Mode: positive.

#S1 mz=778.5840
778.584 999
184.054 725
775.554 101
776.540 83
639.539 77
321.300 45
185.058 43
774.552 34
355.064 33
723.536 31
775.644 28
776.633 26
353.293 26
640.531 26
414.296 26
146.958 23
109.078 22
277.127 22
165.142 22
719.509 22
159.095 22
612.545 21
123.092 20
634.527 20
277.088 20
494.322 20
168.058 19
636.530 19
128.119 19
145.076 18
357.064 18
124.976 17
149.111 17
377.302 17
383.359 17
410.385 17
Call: Tentative composition C43H81NNaO9+. This ion alone may not settle the call. Observed at 9.9 min.

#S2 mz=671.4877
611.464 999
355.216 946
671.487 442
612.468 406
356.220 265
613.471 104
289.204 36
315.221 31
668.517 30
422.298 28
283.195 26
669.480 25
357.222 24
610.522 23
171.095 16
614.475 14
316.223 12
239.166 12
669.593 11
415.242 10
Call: Tentatively Uvaricin, CCCCCCCCCCC(OC(C)=O)C1CCC(C2CCC(C(O)CCCCCCCCCCCCC3=CC(C)OC3=O)O2)O1 or a related isomer (C39H68O7, [M+Na]+). Observed at 10.0 min.

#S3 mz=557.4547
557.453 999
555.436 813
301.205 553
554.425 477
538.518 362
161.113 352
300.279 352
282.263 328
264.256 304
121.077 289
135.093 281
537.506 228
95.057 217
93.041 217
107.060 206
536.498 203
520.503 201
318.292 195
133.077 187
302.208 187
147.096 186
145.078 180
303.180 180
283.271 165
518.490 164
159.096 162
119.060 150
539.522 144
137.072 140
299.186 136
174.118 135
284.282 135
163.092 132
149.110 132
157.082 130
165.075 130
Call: Small ions: 121.077 C7H9N2+, 119.060 C7H7N2+. Observed at 10.2 min.

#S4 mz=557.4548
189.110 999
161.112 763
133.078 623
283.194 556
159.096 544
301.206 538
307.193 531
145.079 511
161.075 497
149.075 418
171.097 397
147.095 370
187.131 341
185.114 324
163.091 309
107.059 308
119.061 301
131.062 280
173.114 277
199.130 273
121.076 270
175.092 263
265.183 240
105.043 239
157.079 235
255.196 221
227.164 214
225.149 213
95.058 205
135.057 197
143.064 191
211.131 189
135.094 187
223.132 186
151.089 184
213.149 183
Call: Small ions: 121.076 C7H9N2+, 119.061 C7H7N2+. Observed at 10.2 min.

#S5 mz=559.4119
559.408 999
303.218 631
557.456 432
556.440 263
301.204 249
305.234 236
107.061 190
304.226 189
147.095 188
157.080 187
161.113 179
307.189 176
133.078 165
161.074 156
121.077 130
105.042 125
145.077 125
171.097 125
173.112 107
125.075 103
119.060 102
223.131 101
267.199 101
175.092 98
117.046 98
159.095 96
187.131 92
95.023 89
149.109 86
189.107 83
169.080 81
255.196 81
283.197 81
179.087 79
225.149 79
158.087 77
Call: Small ions: 119.060 C7H7N2+, 107.061 C6H7N2+, 95.023 C4H3N2O+. Observed at 10.3 min.

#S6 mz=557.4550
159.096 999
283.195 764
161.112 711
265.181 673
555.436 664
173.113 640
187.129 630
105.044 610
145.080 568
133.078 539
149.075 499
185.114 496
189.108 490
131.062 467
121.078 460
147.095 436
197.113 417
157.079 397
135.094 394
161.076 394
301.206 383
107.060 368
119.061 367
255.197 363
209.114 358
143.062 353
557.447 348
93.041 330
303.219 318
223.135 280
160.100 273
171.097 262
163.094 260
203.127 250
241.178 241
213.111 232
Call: Small ions: 119.061 C7H7N2+, 107.060 C6H7N2+. Observed at 10.3 min.

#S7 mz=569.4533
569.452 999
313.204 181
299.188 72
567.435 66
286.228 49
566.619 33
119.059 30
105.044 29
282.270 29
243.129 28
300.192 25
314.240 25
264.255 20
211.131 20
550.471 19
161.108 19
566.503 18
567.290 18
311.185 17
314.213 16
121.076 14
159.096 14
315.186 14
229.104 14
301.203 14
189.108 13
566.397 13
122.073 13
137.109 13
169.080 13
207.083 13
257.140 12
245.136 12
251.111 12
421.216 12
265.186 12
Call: Small ions: 161.108 C10H13N2+, 121.076 C7H9N2+. Observed at 10.5 min.

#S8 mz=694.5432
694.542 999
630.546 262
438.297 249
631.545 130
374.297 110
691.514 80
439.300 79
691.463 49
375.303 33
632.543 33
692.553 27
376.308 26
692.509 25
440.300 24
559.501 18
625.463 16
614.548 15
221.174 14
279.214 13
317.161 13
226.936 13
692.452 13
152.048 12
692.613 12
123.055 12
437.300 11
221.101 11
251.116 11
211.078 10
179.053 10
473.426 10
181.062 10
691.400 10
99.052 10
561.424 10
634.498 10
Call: Reads as inorganic or metal-containing ion. This scan alone may not settle the call. Estimated probability 0.78. Observed at 10.6 min.

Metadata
Species: Sarcophyton glaucum
Mass spectrometer: maXis
Extract: dichloromethane-methanol (1:1)
Genotype: clade F
Method: C18 reverse phase, ESI positive, maXis
Material: soft coral tissue, dried
Latitude and longitude as deposited: 7.70 N, 134.56 E
Title: Sarcophyton coral samples from Palau
